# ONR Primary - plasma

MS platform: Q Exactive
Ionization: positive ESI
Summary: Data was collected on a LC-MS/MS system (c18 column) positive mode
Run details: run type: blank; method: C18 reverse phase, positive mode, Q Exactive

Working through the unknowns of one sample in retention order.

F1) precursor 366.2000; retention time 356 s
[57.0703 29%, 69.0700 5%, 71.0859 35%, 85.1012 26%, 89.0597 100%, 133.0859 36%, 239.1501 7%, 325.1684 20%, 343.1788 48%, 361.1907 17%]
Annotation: Low-mass fragments fit 89.0597 C4H9O2+, 85.1012 C6H13+, 71.0859 C5H11+, 69.0700 C5H9+, 57.0703 C4H9+.

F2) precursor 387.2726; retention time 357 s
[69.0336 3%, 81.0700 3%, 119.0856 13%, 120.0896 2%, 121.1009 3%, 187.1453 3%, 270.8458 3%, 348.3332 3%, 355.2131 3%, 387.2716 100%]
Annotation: Low-mass fragments fit 121.1009 C9H13+, 119.0856 C9H11+, 81.0700 C6H9+, 69.0336 C4H5O+. Formula candidates: C21H39O6+ (score 0.11, explains 41%).

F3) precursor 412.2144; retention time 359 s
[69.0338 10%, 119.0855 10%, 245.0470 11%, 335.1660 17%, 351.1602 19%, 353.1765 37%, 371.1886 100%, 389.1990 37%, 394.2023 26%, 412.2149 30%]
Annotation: Low-mass fragments fit 119.0855 C9H11+, 69.0338 C4H5O+.

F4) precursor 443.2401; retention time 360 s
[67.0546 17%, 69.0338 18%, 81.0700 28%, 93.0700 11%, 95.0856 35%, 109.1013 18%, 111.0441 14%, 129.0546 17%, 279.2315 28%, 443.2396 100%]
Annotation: Formula candidates: C19H40O9P+ (score 0.64, explains 100%); C26H35O6+ (score 0.19, explains 100%); C24H36NaO6+ (score 0.09, explains 100%). Top candidate: [M+H]+ of C19H39O9P. Assuming C19H40O9P+: peaks explained: 279.2315 C18H31O2+, 129.0546 C6H9O3+, 111.0441 C6H7O2+, 109.1013 C8H13+, 95.0856 C7H11+, 93.0700 C7H9+, 81.0700 C6H9+, 69.0338 C4H5O+, 67.0546 C5H7+.

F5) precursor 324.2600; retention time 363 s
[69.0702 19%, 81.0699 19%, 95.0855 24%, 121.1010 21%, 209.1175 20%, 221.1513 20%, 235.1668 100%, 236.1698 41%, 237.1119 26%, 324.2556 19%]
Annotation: Low-mass fragments fit 121.1010 C9H13+, 95.0855 C7H11+, 81.0699 C6H9+, 69.0702 C5H9+.

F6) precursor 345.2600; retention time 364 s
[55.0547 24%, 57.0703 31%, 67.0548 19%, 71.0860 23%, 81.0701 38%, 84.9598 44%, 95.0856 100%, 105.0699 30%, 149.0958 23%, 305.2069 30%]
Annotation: Low-mass fragments fit 105.0699 C8H9+, 95.0856 C7H11+, 81.0701 C6H9+, 71.0860 C5H11+, 67.0548 C5H7+, 57.0703 C4H9+, 55.0547 C4H7+.

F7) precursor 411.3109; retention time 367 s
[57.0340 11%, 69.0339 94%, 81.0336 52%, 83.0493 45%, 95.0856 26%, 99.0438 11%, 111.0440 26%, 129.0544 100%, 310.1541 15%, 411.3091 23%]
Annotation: [M+H-H2O]+ of C24H44O6; a weak lead is Sorbitan monooleate, CCCCCCCCC=CCCCCCCCC(=O)OCC(O)C1OCC(O)C1O or something close to it.
Ranked candidates: Sorbitan monooleate, CCCCCCCCC=CCCCCCCCC(=O)OCC(O)C1OCC(O)C1O as [M+H-H2O]+: 0.24; CCCCCCCCC=CCCCCCCCC(=O)OC1COC2C(O)COC12 as [M+H]+: 0.22; CCCCCCCCC=CCCCCCCCC(=O)OC(CO)C1OCC(O)C1O as [M+H-H2O]+: 0.05; other: 0.49
Peak assignments: 411.3091 C24H43O5+ (precursor); 129.0544 C6H9O3+; 111.0440 C6H7O2+; 99.0438 C5H7O2+; 95.0856 C7H11+; 83.0493 C5H7O+; 81.0336 C5H5O+; 69.0339 C4H5O+; 57.0340 C3H5O+

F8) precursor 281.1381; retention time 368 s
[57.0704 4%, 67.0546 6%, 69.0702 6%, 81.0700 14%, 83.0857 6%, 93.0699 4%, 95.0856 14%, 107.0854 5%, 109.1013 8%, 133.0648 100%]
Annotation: C15H21O5+; most likely C15H20O5 as [M+H]+. No structure assigned.
Peak assignments: 133.0648 C9H9O+ (C6H12O4 lost); 109.1013 C8H13+ (C7H8O5 lost); 107.0854 C8H11+ (C7H10O5 lost); 95.0856 C7H11+ (C8H10O5 lost); 93.0699 C7H9+ (C8H12O5 lost); 83.0857 C6H11+ (C9H10O5 lost); 81.0700 C6H9+; 69.0702 C5H9+; 67.0546 C5H7+; 57.0704 C4H9+

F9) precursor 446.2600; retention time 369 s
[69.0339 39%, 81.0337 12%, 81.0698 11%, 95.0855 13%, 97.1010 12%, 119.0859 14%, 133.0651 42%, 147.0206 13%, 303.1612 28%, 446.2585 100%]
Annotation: Low-mass fragments fit 119.0859 C9H11+, 97.1010 C7H13+, 95.0855 C7H11+, 81.0698 C6H9+, 81.0337 C5H5O+, 69.0339 C4H5O+.

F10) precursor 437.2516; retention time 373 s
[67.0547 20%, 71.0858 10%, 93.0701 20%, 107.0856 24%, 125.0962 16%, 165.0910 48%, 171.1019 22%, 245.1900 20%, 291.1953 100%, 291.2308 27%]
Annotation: Tentative composition C24H37O7+.
Peak assignments: 291.2308 C19H31O2+ (C5H6O5 lost); 291.1953 C18H27O3+ (C6H10O4 lost); 245.1900 C17H25O+ (C7H12O6 lost); 171.1019 C9H15O3+; 165.0910 C10H13O2+; 125.0962 C8H13O+; 107.0856 C8H11+; 93.0701 C7H9+; 71.0858 C5H11+; 67.0547 C5H7+

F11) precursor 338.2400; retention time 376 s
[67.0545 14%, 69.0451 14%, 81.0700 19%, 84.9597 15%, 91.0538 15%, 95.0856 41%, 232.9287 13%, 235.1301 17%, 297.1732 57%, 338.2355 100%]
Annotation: Low-mass fragments fit 95.0856 C7H11+, 91.0538 C7H7+, 81.0700 C6H9+, 69.0451 C3H5N2+, 67.0545 C5H7+.

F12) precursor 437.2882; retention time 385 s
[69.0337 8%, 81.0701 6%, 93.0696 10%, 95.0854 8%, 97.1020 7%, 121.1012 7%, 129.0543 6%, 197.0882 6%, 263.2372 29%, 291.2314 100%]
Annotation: Mass differences fit C6H10O4 to 291.2314. Formula candidates: C25H41O6+ (score 0.55, explains 83%). Top candidate: [M+H]+ of C25H40O6. Assuming C25H41O6+: fragment formulas: 291.2314 C19H31O2+, 263.2372 C18H31O+, 129.0543 C6H9O3+, 121.1012 C9H13+, 97.1020 C7H13+, 95.0854 C7H11+, 93.0696 C7H9+, 81.0701 C6H9+, 69.0337 C4H5O+.

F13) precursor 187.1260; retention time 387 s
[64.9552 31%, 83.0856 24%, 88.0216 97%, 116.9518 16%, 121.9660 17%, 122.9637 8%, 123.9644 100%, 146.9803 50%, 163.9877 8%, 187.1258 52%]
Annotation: Tentative composition C9H19N2S+. The call may need more than this one scan.

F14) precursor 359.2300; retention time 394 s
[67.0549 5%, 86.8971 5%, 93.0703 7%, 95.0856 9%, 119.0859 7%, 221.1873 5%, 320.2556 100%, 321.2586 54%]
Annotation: Low-mass fragments fit 119.0859 C9H11+, 95.0856 C7H11+, 93.0703 C7H9+.

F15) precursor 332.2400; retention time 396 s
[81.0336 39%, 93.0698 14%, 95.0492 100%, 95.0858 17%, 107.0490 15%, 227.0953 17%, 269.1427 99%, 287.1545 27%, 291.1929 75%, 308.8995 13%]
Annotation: Low-mass fragments fit 95.0858 C7H11+, 95.0492 C6H7O+, 93.0698 C7H9+, 81.0336 C5H5O+.

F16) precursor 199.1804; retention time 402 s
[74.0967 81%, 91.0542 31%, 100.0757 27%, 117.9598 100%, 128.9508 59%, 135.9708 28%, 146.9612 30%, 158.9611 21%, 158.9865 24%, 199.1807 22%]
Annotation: Tentative composition C11H23N2O+. Much of the strong signal is not assigned to this ion.

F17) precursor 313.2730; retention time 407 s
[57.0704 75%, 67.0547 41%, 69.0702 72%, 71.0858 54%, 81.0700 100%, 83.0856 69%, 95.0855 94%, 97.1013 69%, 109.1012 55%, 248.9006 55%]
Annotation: A weak lead: FA 18:1;O methyl ester, C19H36O3, [M+H]+.
Peak assignments: 109.1012 C8H13+; 97.1013 C7H13+; 95.0855 C7H11+; 83.0856 C6H11+; 81.0700 C6H9+; 71.0858 C5H11+; 69.0702 C5H9+; 67.0547 C5H7+; 57.0704 C4H9+

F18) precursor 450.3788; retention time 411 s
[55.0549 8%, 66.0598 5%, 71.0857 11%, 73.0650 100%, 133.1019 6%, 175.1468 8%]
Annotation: Formula candidates: C24H52NO6+ (score 0.77, explains 79%). Top candidate: [M+NH4]+ of C24H48O6. Assuming C24H52NO6+: peaks explained: 133.1019 C10H13+, 73.0650 C4H9O+, 71.0857 C5H11+, 55.0549 C4H7+.

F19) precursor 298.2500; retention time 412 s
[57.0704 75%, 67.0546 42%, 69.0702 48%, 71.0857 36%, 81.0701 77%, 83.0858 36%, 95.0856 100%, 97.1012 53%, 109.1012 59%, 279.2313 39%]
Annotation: Low-mass fragments fit 109.1012 C8H13+, 97.1012 C7H13+, 95.0856 C7H11+, 83.0858 C6H11+, 81.0701 C6H9+, 71.0857 C5H11+, 69.0702 C5H9+, 67.0546 C5H7+, 57.0704 C4H9+.

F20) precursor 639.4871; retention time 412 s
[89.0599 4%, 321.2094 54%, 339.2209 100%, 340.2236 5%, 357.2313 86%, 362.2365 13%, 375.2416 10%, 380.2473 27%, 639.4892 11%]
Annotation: Formula candidates: C43H63N2O2+ (score 0.16, explains 82%).

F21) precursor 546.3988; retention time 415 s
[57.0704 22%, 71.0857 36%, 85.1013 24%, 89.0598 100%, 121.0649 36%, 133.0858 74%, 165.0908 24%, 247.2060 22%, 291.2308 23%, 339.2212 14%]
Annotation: [M+NH4]+ of C29H52O8; a weak lead is CCCCCCCCCc1ccc(OCCOCCOCCOCCOCCOCCOCCO)cc1 or something close to it.
Ranked candidates for C29H52O8 [M+NH4]+: CCCCCCCCCc1ccc(OCCOCCOCCOCCOCCOCCOCCO)cc1: 0.34; CCCCCCC(C)(C)c1ccc(OCCOCCOCCOCCOCCOCCOCCO)cc1: 0.09; CCC(C)CCC(CC)c1ccc(OCCOCCOCCOCCOCCOCCOCCO)cc1: 0.04; other: 0.53
Peak assignments: 291.2308 C19H31O2+; 247.2060 C17H27O+; 165.0908 C10H13O2+; 121.0649 C8H9O+; 85.1013 C6H13+; 71.0857 C5H11+; 57.0704 C4H9+

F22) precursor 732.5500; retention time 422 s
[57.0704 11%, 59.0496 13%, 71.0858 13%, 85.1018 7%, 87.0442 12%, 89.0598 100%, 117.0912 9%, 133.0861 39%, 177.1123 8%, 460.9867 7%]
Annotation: [M+NH4]+ of C36H74O13; a weak lead is CCCCCCCCCCCCOCCOCCOCCOCCOCCOCCOCCOCCOCCOCCOCCOCCO or something close to it. Class: Organooxygen compounds.
Ranked candidates for C36H74O13 [M+NH4]+: CCCCCCCCCCCCOCCOCCOCCOCCOCCOCCOCCOCCOCCOCCOCCOCCO: 0.54; other: 0.46
Peak assignments: 177.1123 C8H17O4+; 133.0861 C6H13O3+; 117.0912 C6H13O2+; 89.0598 C4H9O2+; 87.0442 C4H7O2+; 85.1018 C6H13+; 71.0858 C5H11+; 59.0496 C3H7O+; 57.0704 C4H9+

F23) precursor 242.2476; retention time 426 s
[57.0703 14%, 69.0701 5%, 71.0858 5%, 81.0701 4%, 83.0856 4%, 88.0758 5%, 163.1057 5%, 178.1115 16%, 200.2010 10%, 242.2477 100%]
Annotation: Tentative composition C15H32NO+.
Peak assignments: 242.2477 C15H32NO+ (precursor); 200.2010 C12H26NO+ (C3H6 lost); 88.0758 C4H10NO+ (C11H22 lost); 83.0856 C6H11+ (C9H21NO lost); 81.0701 C6H9+ (C9H23NO lost); 71.0858 C5H11+ (C10H21NO lost); 69.0701 C5H9+ (C10H23NO lost); 57.0703 C4H9+ (C11H23NO lost)

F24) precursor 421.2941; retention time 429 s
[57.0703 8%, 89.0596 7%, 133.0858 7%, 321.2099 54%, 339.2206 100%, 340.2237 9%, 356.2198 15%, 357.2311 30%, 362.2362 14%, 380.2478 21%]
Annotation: Low-mass fragments fit 89.0596 C4H9O2+, 57.0703 C4H9+.

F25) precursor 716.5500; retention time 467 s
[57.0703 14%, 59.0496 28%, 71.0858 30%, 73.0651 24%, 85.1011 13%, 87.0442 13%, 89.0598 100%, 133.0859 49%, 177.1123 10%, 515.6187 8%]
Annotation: [M+NH4]+ of C36H74O12; a weak lead is CCCCCCCCCCCCCCOCCOCCOCCOCCOCCOCCOCCOCCOCCOCCOCCO or something close to it. Class: Organooxygen compounds.
Ranked candidates for C36H74O12 [M+NH4]+: CCCCCCCCCCCCCCOCCOCCOCCOCCOCCOCCOCCOCCOCCOCCOCCO: 0.54; other: 0.46
Peak assignments: 177.1123 C8H17O4+; 133.0859 C6H13O3+; 89.0598 C4H9O2+; 87.0442 C4H7O2+; 85.1011 C6H13+; 73.0651 C4H9O+; 71.0858 C5H11+; 59.0496 C3H7O+; 57.0703 C4H9+

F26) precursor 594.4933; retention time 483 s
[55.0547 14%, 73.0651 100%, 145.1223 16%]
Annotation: Tentative composition C32H68NO8+.
Ranked candidates for C32H64O8 [M+NH4]+: 1,6,11,16,21,26,31,36-octaoxacyclotetracontane, C1CCOCCCCOCCCCOCCCCOCCCCOCCCCOCCCCOCCCCOC1: 0.32; other: 0.68
Peak assignments: 145.1223 C8H17O2+; 73.0651 C4H9O+; 55.0547 C4H7+

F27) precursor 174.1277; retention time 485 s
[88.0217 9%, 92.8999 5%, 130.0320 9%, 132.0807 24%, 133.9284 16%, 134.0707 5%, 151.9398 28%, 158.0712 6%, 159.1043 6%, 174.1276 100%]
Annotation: Ion formula C12H16N+; adduct and structure open.

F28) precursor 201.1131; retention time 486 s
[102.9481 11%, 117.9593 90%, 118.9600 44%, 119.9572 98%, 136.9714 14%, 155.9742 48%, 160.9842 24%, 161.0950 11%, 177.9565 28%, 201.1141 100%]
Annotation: Likely inorganic or metal-containing ion.

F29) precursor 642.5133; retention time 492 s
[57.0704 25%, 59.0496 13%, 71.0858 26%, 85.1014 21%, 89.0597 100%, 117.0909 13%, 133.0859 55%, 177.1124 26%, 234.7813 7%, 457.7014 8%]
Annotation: [M+NH4]+ of C33H68O10; a weak lead is CCCCCCCCCCCCCCCOCCOCCOCCOCCOCCOCCOCCOCCOCCO or something close to it. Class: Organooxygen compounds.
Ranked candidates for C33H68O10 [M+NH4]+: CCCCCCCCCCCCCCCOCCOCCOCCOCCOCCOCCOCCOCCOCCO: 0.57; other: 0.43
Peak assignments: 177.1124 C8H17O4+; 133.0859 C6H13O3+; 117.0909 C6H13O2+; 89.0597 C4H9O2+; 85.1014 C6H13+; 71.0858 C5H11+; 59.0496 C3H7O+; 57.0704 C4H9+

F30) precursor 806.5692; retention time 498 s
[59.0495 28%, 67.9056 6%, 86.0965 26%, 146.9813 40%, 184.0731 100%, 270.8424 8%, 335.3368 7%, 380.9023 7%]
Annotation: Low-mass fragments fit 86.0965 C5H12N+, 59.0495 C3H7O+.
